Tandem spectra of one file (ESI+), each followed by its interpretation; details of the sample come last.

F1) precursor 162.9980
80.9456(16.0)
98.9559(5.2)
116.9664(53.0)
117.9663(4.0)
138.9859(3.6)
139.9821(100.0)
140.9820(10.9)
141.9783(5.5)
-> Likely inorganic or metal-containing ion. (p = 0.80). Eluted at 1.8 min.

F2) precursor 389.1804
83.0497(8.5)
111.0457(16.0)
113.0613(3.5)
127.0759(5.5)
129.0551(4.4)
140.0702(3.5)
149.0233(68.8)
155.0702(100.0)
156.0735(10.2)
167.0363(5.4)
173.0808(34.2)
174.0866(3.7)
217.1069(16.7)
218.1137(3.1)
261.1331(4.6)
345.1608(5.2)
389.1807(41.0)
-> [M+H]+ of C18H28O9; best candidate, uncertain: 1,4,7,14,17-pentaoxacyclotricosane-8,13,18,23-tetrone, O=C1CCCCC(=O)OCCOC(=O)CCCCC(=O)OCCOCCO1. (p = 0.65). Eluted at 1.8 min.
Ranked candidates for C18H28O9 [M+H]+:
- 1,4,7,14,17-pentaoxacyclotricosane-8,13,18,23-tetrone, O=C1CCCCC(=O)OCCOC(=O)CCCCC(=O)OCCOCCO1 0.65
- none of these 0.35
Annotated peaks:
- 389.1807 precursor
- 261.1331 C12H21O6+
- 217.1069 C10H17O5+
- 149.0233 C8H5O3+
- 129.0551 C6H9O3+
- 127.0759 C7H11O2+
- 111.0457 C6H7O2+
- 83.0497 C5H7O+

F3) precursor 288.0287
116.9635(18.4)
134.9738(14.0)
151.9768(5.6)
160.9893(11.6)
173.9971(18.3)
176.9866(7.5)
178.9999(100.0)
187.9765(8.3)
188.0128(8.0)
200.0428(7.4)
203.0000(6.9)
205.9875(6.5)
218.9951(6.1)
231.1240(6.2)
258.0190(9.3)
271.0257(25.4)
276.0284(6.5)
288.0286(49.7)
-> Likely iron adduct ion: FeC10H16O6+. (p = 0.79). Eluted at 1.9 min.

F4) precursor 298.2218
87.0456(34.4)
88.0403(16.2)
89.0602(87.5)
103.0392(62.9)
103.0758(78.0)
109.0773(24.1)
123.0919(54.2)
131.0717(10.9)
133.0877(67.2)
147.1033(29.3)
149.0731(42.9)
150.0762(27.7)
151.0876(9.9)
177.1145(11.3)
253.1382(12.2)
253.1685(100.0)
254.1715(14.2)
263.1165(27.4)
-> Tentative composition C13H32NO6+. (p = 0.57). Eluted at 1.7 min.
Annotated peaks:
- 150.0762 C5H12NO4+
- 131.0717 C6H11O3+
- 103.0758 C5H11O2+
- 103.0392 C4H7O3+
- 89.0602 C4H9O2+
- 87.0456 C4H7O2+

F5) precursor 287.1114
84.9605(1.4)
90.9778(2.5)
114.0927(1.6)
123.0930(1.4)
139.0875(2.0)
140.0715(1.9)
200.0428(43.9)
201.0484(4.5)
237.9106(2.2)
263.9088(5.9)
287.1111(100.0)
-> Likely formula C12H16N4O3 ([M+Na]+, ion C12H16N4NaO3+). Another ion of the same compound would help confirm this. (p = 0.77). Eluted at 1.7 min.
Annotated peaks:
- 287.1111 precursor
- 200.0428 C8H7N3NaO2+ (loss of C4H9NO)
- 140.0715 C7H10NO2+
- 139.0875 C7H11N2O+

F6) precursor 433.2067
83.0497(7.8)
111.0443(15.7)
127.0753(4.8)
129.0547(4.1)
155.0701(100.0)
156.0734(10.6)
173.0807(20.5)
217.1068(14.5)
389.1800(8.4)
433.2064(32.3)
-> [M+H]+ of C20H32O10; best candidate, uncertain: 1,4,7,14,17,20-hexaoxacyclohexacosane-8,13,21,26-tetrone, O=C1CCCCC(=O)OCCOCCOC(=O)CCCCC(=O)OCCOCCO1. Class: Carboxylic acids and derivatives. (p = 0.67). Eluted at 1.7 min.
Ranked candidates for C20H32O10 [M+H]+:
- 1,4,7,14,17,20-hexaoxacyclohexacosane-8,13,21,26-tetrone, O=C1CCCCC(=O)OCCOCCOC(=O)CCCCC(=O)OCCOCCO1 0.67
- none of these 0.33
Annotated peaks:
- 433.2064 precursor
- 389.1800 C18H29O9+ (loss of C2H4O)
- 217.1068 C10H17O5+
- 129.0547 C6H9O3+
- 127.0753 C7H11O2+
- 111.0443 C6H7O2+
- 83.0497 C5H7O+

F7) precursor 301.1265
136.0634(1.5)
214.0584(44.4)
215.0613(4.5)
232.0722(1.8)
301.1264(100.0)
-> Likely formula C13H18N4O3 ([M+Na]+, ion C13H18N4NaO3+). Another ion of the same compound would help confirm this. (p = 0.82). Eluted at 1.9 min.
Annotated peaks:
- 301.1264 precursor
- 232.0722 C11H10N3O3+ (loss of C2H8NNa)
- 214.0584 C9H9N3NaO2+ (loss of C4H9NO)

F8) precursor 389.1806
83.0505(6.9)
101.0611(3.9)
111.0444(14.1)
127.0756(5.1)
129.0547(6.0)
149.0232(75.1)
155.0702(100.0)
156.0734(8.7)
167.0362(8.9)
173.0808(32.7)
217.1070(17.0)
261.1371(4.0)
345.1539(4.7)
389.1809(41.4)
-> [M+H]+ of C18H28O9; best candidate, uncertain: 1,4,7,14,17-pentaoxacyclotricosane-8,13,18,23-tetrone, O=C1CCCCC(=O)OCCOC(=O)CCCCC(=O)OCCOCCO1. (p = 0.65). Eluted at 1.7 min.
Ranked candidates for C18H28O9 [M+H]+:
- 1,4,7,14,17-pentaoxacyclotricosane-8,13,18,23-tetrone, O=C1CCCCC(=O)OCCOC(=O)CCCCC(=O)OCCOCCO1 0.65
- none of these 0.35
Annotated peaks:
- 389.1809 precursor
- 345.1539 C16H25O8+ (loss of C2H4O)
- 217.1070 C10H17O5+
- 149.0232 C8H5O3+
- 129.0547 C6H9O3+
- 127.0756 C7H11O2+
- 111.0444 C6H7O2+
- 83.0505 C5H7O+

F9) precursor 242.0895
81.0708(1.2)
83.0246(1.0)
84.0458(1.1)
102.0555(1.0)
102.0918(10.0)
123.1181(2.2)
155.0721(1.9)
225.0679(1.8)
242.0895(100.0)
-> Ion formula C11H13N3NaO2+; adduct and structure open. Another ion of the same compound would help confirm this. Eluted at 1.9 min.

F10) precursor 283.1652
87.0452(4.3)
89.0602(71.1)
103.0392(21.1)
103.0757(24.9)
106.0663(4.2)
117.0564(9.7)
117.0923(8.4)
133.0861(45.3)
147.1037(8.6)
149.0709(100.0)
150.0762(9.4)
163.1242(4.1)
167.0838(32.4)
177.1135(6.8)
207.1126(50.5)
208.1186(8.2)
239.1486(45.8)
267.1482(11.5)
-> Tentative composition C14H23N2O4+. (p = 0.53). Eluted at 1.7 min.
Annotated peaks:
- 207.1126 C11H15N2O2+ (loss of C3H8O2)
- 163.1242 C10H15N2+
- 149.0709 C8H9N2O+
- 117.0923 C6H13O2+
- 106.0663 C7H8N+
- 103.0757 C5H11O2+
- 103.0392 C4H7O3+
- 87.0452 C4H7O2+

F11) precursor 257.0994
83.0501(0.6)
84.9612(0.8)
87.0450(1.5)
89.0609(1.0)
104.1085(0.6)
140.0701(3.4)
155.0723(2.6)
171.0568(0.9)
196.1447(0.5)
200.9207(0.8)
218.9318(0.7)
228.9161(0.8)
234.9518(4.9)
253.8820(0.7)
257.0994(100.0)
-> Ion formula C10H18NaO6+; adduct and structure open. Another ion of the same compound would help confirm this. Eluted at 1.8 min.

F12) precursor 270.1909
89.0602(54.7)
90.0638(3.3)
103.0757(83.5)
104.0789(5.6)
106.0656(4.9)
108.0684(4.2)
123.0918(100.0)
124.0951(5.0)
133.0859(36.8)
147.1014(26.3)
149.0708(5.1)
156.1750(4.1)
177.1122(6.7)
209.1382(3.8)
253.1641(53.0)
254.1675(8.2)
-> Ion formula C11H28NO6+; adduct and structure open. Class: Organooxygen compounds. (p = 1.00). Eluted at 1.7 min.
Annotated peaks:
- 253.1641 C11H25O6+ (loss of NH3)
- 177.1122 C8H17O4+ (loss of C3H11NO2)
- 156.1750 C10H22N+
- 147.1014 C7H15O3+
- 103.0757 C5H11O2+
- 89.0602 C4H9O2+

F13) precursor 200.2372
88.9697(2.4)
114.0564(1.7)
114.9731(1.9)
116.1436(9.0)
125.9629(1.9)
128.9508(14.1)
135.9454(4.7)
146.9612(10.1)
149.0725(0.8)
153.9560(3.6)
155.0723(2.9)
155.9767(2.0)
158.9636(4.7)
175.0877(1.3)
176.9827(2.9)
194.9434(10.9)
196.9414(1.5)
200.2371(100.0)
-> Ion formula C13H30N+; adduct and structure open. A better scan would help confirm this. Eluted at 1.8 min.

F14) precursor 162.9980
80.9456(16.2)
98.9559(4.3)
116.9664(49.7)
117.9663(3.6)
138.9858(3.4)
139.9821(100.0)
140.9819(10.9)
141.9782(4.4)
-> Likely inorganic or metal-containing ion. (p = 0.80). Eluted at 1.7 min.

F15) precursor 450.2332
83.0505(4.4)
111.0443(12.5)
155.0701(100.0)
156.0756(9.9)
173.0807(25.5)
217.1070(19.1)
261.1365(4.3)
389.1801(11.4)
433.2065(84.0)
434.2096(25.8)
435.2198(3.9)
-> Likely 1,4,7,14,17,20-hexaoxacyclohexacosane-8,13,21,26-tetrone, O=C1CCCCC(=O)OCCOCCOC(=O)CCCCC(=O)OCCOCCO1 (C20H32O10, [M+NH4]+). Class: Carboxylic acids and derivatives. (p = 0.74). Eluted at 1.9 min.
Ranked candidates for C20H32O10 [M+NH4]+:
- 1,4,7,14,17,20-hexaoxacyclohexacosane-8,13,21,26-tetrone, O=C1CCCCC(=O)OCCOCCOC(=O)CCCCC(=O)OCCOCCO1 0.74
- none of these 0.26
Annotated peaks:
- 433.2065 C20H33O10+ (loss of NH3)
- 389.1801 C18H29O9+ (loss of C2H7NO)
- 217.1070 C10H17O5+
- 111.0443 C6H7O2+
- 83.0505 C5H7O+

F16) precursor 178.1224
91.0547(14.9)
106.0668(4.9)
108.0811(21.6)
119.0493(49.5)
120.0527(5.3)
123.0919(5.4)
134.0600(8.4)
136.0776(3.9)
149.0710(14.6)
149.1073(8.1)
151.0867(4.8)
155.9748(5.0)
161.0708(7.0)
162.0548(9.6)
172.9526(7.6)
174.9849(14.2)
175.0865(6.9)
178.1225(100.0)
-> Likely formula C11H15NO ([M+H]+, ion C11H16NO+). (p = 0.88). Eluted at 1.8 min.
Annotated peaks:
- 178.1225 precursor
- 134.0600 C8H8NO+ (loss of C3H8)
- 119.0493 C8H7O+ (loss of C3H9N)
- 108.0811 C7H10N+ (loss of C4H6O)
- 106.0668 C7H8N+ (loss of C4H8O)
- 91.0547 C7H7+ (loss of C4H9NO)

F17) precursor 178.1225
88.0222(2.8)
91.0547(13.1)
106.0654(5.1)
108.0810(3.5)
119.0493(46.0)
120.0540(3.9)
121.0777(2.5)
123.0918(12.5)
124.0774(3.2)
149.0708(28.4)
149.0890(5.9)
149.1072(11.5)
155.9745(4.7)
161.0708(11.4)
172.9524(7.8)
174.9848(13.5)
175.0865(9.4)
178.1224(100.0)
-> Ion formula C11H16NO+; adduct and structure open. Eluted at 1.7 min.

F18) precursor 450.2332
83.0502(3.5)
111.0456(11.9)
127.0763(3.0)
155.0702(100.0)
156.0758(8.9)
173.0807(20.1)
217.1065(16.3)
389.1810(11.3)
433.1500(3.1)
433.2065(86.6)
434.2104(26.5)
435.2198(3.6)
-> Likely 1,4,7,14,17,20-hexaoxacyclohexacosane-8,13,21,26-tetrone, O=C1CCCCC(=O)OCCOCCOC(=O)CCCCC(=O)OCCOCCO1 (C20H32O10, [M+NH4]+). Class: Carboxylic acids and derivatives. (p = 0.74). Eluted at 1.8 min.
Ranked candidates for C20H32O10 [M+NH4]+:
- 1,4,7,14,17,20-hexaoxacyclohexacosane-8,13,21,26-tetrone, O=C1CCCCC(=O)OCCOCCOC(=O)CCCCC(=O)OCCOCCO1 0.74
- none of these 0.26
Annotated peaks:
- 433.2065 C20H33O10+ (loss of NH3)
- 389.1810 C18H29O9+ (loss of C2H7NO)
- 217.1065 C10H17O5+
- 111.0456 C6H7O2+

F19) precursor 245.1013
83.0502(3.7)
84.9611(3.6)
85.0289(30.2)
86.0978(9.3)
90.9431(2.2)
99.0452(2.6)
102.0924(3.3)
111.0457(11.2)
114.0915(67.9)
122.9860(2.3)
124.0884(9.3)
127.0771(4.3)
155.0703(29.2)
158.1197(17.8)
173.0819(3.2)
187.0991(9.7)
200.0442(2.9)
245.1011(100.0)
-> Tentative composition C10H14N4NaO2+. A better scan would help confirm this. (p = 0.80). Eluted at 1.7 min.
Annotated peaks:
- 245.1011 precursor
- 200.0442 C8H7N3NaO2+ (loss of C2H7N)
- 187.0991 C10H11N4+ (loss of H3NaO2)
- 114.0915 C6H12NO+
- 111.0457 C6H7O2+
- 102.0924 C5H12NO+
- 86.0978 C5H12N+
- 85.0289 C4H5O2+
- 83.0502 C5H7O+

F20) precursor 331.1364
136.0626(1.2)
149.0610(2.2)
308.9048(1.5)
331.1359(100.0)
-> Ion formula C13H24NaO8+; adduct and structure open. Another ion of the same compound would help confirm this. Eluted at 1.8 min.

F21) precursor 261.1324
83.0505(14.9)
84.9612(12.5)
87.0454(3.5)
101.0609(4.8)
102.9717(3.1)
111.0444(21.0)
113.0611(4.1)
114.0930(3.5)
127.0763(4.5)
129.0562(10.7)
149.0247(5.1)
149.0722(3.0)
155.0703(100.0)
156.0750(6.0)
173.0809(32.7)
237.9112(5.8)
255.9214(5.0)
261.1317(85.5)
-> Likely magnesium adduct ion: MgC12H19N3O2+. (p = 0.65). Eluted at 1.8 min.

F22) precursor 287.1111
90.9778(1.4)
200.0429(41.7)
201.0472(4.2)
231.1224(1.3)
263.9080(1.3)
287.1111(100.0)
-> Likely formula C12H16N4O3 ([M+Na]+, ion C12H16N4NaO3+). Another ion of the same compound would help confirm this. (p = 0.80). Eluted at 1.8 min.
Annotated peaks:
- 287.1111 precursor
- 200.0429 C8H7N3NaO2+ (loss of C4H9NO)

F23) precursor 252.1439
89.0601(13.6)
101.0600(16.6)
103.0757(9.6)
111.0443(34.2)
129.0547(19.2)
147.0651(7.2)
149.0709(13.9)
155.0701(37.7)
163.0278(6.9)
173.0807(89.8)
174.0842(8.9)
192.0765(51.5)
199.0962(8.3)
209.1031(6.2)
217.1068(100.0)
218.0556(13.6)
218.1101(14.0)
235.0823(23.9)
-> [M+NH4]+ of C10H18O6; a weak lead is 6-[2-(2-hydroxyethoxy)ethoxy]-6-oxohexanoic acid, O=C(O)CCCCC(=O)OCCOCCO or something close to it. (p = 0.52). Eluted at 1.9 min.
Ranked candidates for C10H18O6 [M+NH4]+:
- 6-[2-(2-hydroxyethoxy)ethoxy]-6-oxohexanoic acid, O=C(O)CCCCC(=O)OCCOCCO 0.41
- bis(2-hydroxyethyl) hexanedioate, O=C(CCCCC(=O)OCCO)OCCO 0.22
- bis(2-hydroxyethyl) 3-methylpentanedioate, CC(CC(=O)OCCO)CC(=O)OCCO 0.04
- none of these 0.33
Annotated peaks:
- 217.1068 C10H17O5+ (loss of H2O + NH3)
- 209.1031 C8H17O6+ (loss of C2H5N)
- 199.0962 C10H15O4+ (loss of 2 H2O + NH3)
- 147.0651 C6H11O4+
- 129.0547 C6H9O3+
- 111.0443 C6H7O2+
- 103.0757 C5H11O2+
- 101.0600 C5H9O2+
- 89.0601 C4H9O2+

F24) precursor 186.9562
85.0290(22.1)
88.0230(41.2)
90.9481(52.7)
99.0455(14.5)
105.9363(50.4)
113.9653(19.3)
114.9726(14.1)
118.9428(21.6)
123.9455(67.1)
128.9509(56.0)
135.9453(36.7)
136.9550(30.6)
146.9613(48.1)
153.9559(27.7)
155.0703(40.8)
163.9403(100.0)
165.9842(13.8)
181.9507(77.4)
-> Likely inorganic or metal-containing ion. (p = 0.80). Eluted at 1.7 min.

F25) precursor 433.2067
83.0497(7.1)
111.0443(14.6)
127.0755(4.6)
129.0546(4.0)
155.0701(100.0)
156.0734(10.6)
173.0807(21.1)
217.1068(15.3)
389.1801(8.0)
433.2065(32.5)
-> [M+H]+ of C20H32O10; best candidate, uncertain: 1,4,7,14,17,20-hexaoxacyclohexacosane-8,13,21,26-tetrone, O=C1CCCCC(=O)OCCOCCOC(=O)CCCCC(=O)OCCOCCO1. Class: Carboxylic acids and derivatives. (p = 0.67). Eluted at 1.8 min.
Ranked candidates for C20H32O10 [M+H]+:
- 1,4,7,14,17,20-hexaoxacyclohexacosane-8,13,21,26-tetrone, O=C1CCCCC(=O)OCCOCCOC(=O)CCCCC(=O)OCCOCCO1 0.67
- none of these 0.33
Annotated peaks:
- 433.2065 precursor
- 389.1801 C18H29O9+ (loss of C2H4O)
- 217.1068 C10H17O5+
- 129.0546 C6H9O3+
- 127.0755 C7H11O2+
- 111.0443 C6H7O2+
- 83.0497 C5H7O+

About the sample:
Organism: Homo sapiens
Mass spectrometer: Q Exactive
Study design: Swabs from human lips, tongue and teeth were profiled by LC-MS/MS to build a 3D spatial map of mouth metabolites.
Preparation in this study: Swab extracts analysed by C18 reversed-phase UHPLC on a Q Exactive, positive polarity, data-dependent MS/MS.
Material: mouth swab
Method: C18 RP-UHPLC, Q Exactive, positive mode
Title: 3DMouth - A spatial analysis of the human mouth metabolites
